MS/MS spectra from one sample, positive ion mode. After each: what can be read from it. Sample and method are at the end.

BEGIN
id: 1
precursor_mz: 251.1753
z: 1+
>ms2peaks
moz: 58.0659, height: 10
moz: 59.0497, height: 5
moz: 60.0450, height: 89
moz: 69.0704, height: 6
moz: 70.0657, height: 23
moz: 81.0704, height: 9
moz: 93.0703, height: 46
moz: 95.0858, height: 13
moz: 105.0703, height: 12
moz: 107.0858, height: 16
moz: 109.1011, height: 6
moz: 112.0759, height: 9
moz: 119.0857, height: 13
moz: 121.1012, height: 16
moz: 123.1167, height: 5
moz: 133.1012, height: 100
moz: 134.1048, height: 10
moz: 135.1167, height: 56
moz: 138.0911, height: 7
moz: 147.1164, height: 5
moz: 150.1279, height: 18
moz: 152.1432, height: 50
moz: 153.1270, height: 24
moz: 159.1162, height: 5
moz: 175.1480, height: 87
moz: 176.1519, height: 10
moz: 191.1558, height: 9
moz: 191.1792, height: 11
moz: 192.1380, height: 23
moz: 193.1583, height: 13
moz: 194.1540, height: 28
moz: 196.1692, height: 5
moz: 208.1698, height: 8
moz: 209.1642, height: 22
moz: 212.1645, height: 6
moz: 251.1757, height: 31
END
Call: C14H23N2O2+; most likely C14H22N2O2 as [M+H]+. No structure assigned. RT 101 s.
Peaks: 58.0659 C3H8N+; 59.0497 C3H7O+; 60.0450 C2H6NO+; 69.0704 C5H9+; 70.0657 C4H8N+; 81.0704 C6H9+; 93.0703 C7H9+; 95.0858 C7H11+; 105.0703 C8H9+; 107.0858 C8H11+; 109.1011 C8H13+; 112.0759 C6H10NO+; 119.0857 C9H11+; 138.0911 C8H12NO+; 150.1279 C10H16N+; 152.1432 C10H18N+ loss of C4H5NO2; 153.1270 C10H17O+ loss of C4H6N2O; 175.1480 C13H19+ loss of CH4N2O2; 192.1380 C12H18NO+ loss of C2H5NO; 193.1583 C13H21O+ loss of CH2N2O; 194.1540 C12H20NO+ loss of C2H3NO; 196.1692 C12H22NO+ loss of C2HNO; 208.1698 C13H22NO+ loss of HNCO; 209.1642 C12H21N2O+ loss of C2H2O; 212.1645 C12H22NO2+ loss of C2HN; 251.1757 C14H23N2O2+ precursor
Structure candidates for C14H22N2O2 [M+H]+, most likely first: N-(6-acetamidocyclodeca-3,8-dien-1-yl)acetamide, CC(=O)NC1CC=CCC(NC(C)=O)CC=CC1, p=0.06; N-(3-acetamido-1-adamantyl)acetamide, CC(=O)NC12CC3CC(C1)CC(NC(C)=O)(C3)C2, p=0.05; not listed, p=0.89

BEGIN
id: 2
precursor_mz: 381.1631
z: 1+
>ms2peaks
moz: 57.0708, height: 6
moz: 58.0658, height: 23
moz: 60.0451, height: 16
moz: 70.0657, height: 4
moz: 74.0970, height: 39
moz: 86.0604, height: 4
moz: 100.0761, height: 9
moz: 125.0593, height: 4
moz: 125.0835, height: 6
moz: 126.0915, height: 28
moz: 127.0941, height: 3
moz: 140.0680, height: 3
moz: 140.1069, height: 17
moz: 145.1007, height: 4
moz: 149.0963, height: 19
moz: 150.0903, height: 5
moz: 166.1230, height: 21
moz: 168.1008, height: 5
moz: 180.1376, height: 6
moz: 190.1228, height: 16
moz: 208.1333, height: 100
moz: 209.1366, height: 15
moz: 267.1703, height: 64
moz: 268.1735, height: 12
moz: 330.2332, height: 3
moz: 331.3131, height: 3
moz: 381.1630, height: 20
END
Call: Small ions: 166.1230 C10H16NO+, 149.0963 C10H13O+, 140.1069 C8H14NO+, 126.0915 C7H12NO+, 100.0761 C5H10NO+. RT 104 s.

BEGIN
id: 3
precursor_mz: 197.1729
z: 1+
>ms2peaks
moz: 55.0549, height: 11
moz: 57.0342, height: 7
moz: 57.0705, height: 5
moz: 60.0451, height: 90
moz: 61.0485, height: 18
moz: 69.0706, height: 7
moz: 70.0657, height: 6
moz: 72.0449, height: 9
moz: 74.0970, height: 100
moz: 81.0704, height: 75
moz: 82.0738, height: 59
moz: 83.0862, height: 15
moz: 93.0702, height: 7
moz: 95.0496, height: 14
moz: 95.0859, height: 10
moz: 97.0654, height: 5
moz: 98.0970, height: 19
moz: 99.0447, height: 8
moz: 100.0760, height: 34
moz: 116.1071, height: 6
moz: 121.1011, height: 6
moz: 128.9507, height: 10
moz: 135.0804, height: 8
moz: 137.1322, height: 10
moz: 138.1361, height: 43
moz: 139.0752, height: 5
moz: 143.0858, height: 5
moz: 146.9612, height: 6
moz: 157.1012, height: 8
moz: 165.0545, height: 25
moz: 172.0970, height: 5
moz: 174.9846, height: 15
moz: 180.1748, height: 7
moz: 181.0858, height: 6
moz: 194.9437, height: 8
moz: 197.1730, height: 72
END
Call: The ion is C12H22NO+. What was isolated is the M+1 isotope of that ion. RT 104 s.

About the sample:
Source given for the study: environmental samples
Mass spectrometer: Q Exactive HF
Preparation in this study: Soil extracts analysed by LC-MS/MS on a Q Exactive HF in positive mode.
Setting: forest
Material: forest soil
Method: positive mode LC-MS/MS, Q Exactive HF
Data set: Tuebingen Forest Soil Meta-Metabolome
Accession: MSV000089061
